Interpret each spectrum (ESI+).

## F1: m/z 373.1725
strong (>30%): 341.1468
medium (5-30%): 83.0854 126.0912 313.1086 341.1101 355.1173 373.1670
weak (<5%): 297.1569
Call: Losses from the precursor: CH4O to 341.1468. By mass alone: 126.0912 C7H12NO+, 83.0854 C6H11+. Formula: undetermined. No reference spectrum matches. Retention 11.6 min.

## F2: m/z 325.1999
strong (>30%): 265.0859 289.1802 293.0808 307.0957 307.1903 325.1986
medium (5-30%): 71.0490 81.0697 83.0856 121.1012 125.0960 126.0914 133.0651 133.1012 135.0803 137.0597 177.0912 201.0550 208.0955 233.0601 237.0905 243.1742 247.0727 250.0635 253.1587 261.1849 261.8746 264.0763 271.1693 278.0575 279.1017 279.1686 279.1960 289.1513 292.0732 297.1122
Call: Losses from the precursor: H2O to 307.1903, 3 H2O to 271.1693, CH2O2 + H2O to 261.1849. By mass alone: 135.0803 C9H11O+, 133.1012 C10H13+, 126.0914 C7H12NO+, 125.0960 C8H13O+, 121.1012 C9H13+, 83.0856 C6H11+, 81.0697 C6H9+, 71.0490 C4H7O+. Formula: undetermined. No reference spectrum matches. Retention 11.7 min.

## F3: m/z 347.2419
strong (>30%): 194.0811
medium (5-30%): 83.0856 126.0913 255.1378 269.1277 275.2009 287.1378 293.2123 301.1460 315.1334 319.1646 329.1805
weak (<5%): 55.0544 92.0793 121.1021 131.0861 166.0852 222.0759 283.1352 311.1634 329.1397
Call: By mass alone: 126.0913 C7H12NO+, 83.0856 C6H11+. Formula: undetermined. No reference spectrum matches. Retention 11.7 min.

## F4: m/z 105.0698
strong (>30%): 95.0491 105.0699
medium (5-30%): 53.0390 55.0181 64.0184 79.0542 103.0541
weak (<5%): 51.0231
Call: Ion formula C8H9+; adduct and structure open. Retention 11.6 min.

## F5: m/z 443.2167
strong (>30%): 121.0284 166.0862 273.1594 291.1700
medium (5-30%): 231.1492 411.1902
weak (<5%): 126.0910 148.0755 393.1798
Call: Ion formula probably C24H31N2O6+. Retention 11.8 min.
Fragment ions: 121.0284: C7H5O2+ | 166.0862: C9H12NO2+ | 231.1492: C14H19N2O+ | 273.1594: C16H21N2O2+ | 291.1700: C16H23N2O3+ | 411.1902: C23H27N2O5+

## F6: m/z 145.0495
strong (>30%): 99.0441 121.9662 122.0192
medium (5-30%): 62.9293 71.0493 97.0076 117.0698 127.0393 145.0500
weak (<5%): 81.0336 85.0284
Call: Ion formula C6H9O4+; adduct and structure open. Much of the strong signal is not assigned to this ion. Retention 11.8 min.

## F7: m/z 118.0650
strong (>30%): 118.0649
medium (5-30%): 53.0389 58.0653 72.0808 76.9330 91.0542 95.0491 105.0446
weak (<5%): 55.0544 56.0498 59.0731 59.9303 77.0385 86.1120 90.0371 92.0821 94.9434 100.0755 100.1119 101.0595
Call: Ion formula probably C8H8N+. Retention 11.7 min.

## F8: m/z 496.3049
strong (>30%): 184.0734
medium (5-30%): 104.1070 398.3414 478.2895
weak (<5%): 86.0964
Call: Probably PC 15:0, C23H46NO8P, as [M+H]+. A better scan would help confirm this. Retention 11.5 min.
Fragment ions: 104.1070: C5H14NO+ | 184.0734: C5H15NO4P+

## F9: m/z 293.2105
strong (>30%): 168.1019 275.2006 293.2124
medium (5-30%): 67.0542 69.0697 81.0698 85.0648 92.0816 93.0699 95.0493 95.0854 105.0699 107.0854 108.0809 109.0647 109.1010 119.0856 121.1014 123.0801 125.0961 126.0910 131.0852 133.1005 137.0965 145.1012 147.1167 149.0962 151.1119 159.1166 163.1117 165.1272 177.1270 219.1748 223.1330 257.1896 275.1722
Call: Ion formula C18H29O3+; adduct and structure open. Likely class: Fatty Acyls. Retention 11.7 min.
Fragment ions: 67.0542: C5H7+ | 69.0697: C5H9+ | 81.0698: C6H9+ | 85.0648: C5H9O+ | 93.0699: C7H9+ | 95.0493: C6H7O+ | 95.0854: C7H11+ | 105.0699: C8H9+ | 107.0854: C8H11+ | 109.0647: C7H9O+ | 109.1010: C8H13+ | 119.0856: C9H11+ | 121.1014: C9H13+ | 123.0801: C8H11O+ | 125.0961: C8H13O+ | 131.0852: C10H11+ | 133.1005: C10H13+ | 137.0965: C9H13O+ | 145.1012: C11H13+ | 147.1167: C11H15+ | 149.0962: C10H13O+ | 151.1119: C10H15O+ | 159.1166: C12H15+ | 163.1117: C11H15O+ | 165.1272: C11H17O+ | 177.1270: C12H17O+ | 219.1748: C15H23O+ | 223.1330: C13H19O3+ | 257.1896: C18H25O+ | 275.2006: C18H27O2+ | 293.2124: precursor

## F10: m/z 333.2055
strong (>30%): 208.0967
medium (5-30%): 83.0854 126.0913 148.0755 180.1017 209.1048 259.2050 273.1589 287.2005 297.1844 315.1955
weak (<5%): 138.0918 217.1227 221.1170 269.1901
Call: Ion C20H29O4+, likely [M+H]+ of C20H28O4; structure open. Much of the strong signal is not assigned to this ion. Retention 11.8 min.

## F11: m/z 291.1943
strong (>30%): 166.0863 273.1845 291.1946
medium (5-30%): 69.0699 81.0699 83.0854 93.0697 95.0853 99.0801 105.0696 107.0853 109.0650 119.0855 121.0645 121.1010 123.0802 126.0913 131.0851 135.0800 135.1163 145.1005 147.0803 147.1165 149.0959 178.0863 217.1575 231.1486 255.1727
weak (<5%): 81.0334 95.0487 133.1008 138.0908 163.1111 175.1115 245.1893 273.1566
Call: Ion formula probably C18H27O3+. A better scan would help confirm this. Retention 11.5 min.
Fragment ions: 69.0699: C5H9+ | 81.0334: C5H5O+ | 81.0699: C6H9+ | 83.0854: C6H11+ | 93.0697: C7H9+ | 95.0487: C6H7O+ | 95.0853: C7H11+ | 99.0801: C6H11O+ | 105.0696: C8H9+ | 107.0853: C8H11+ | 109.0650: C7H9O+ | 119.0855: C9H11+ | 121.0645: C8H9O+ | 121.1010: C9H13+ | 123.0802: C8H11O+ | 131.0851: C10H11+ | 133.1008: C10H13+ | 135.0800: C9H11O+ | 135.1163: C10H15+ | 145.1005: C11H13+ | 147.0803: C10H11O+ | 147.1165: C11H15+ | 149.0959: C10H13O+ | 163.1111: C11H15O+ | 175.1115: C12H15O+ | 245.1893: C17H25O+ | 273.1845: C18H25O2+ | 291.1946: precursor

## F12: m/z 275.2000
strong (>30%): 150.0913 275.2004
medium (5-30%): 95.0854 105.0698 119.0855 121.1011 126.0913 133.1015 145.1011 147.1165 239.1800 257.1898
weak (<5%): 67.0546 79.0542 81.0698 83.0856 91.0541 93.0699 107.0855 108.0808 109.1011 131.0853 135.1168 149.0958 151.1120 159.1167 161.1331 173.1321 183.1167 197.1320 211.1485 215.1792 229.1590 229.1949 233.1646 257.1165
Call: Ion formula probably C18H27O2+. Retention 11.7 min.
Fragment ions: 67.0546: C5H7+ | 81.0698: C6H9+ | 83.0856: C6H11+ | 91.0541: C7H7+ | 93.0699: C7H9+ | 95.0854: C7H11+ | 105.0698: C8H9+ | 107.0855: C8H11+ | 109.1011: C8H13+ | 119.0855: C9H11+ | 121.1011: C9H13+ | 131.0853: C10H11+ | 133.1015: C10H13+ | 135.1168: C10H15+ | 145.1011: C11H13+ | 147.1165: C11H15+ | 149.0958: C10H13O+ | 151.1120: C10H15O+ | 159.1167: C12H15+ | 161.1331: C12H17+ | 173.1321: C13H17+ | 197.1320: C15H17+ | 211.1485: C16H19+ | 215.1792: C16H23+ | 229.1590: C16H21O+ | 229.1949: C17H25+ | 239.1800: C18H23+ | 257.1898: C18H25O+ | 275.2004: precursor

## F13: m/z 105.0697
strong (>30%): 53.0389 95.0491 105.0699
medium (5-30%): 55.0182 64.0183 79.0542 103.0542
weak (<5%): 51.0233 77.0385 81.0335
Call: Ion formula C8H9+; adduct and structure open. Retention 11.9 min.

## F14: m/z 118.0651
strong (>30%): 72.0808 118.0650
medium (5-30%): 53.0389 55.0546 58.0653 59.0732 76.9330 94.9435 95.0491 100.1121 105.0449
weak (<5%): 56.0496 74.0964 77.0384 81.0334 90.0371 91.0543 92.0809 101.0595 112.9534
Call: Ion formula C8H8N+; adduct and structure open. Retention 11.8 min.

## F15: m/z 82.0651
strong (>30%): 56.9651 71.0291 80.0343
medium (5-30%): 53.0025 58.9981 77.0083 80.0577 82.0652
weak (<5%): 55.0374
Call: Ion formula C5H8N+; adduct and structure open. Another ion of the same compound would help confirm this. Much of the strong signal is not assigned to this ion. Retention 11.7 min.

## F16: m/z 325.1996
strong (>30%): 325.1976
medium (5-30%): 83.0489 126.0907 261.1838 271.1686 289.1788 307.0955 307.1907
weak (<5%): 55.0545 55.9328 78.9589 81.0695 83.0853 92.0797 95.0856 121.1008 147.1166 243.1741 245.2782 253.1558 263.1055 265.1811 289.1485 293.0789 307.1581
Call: Losses from the precursor: 2 H2O to 289.1788, 3 H2O to 271.1686, CH2O2 + H2O to 261.1838. By mass alone: 147.1166 C11H15+, 121.1008 C9H13+, 95.0856 C7H11+, 83.0853 C6H11+, 83.0489 C5H7O+, 81.0695 C6H9+, 55.0545 C4H7+. Formula: undetermined. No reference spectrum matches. Retention 11.9 min.

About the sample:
Organism or sample type: Homo sapiens
Preparation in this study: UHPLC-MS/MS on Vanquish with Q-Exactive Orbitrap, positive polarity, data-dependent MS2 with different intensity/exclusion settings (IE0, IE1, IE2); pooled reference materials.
Material: stool
Treatment: vegan diet
Method: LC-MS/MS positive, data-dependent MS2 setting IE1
Extract: lyophilized
Dataset: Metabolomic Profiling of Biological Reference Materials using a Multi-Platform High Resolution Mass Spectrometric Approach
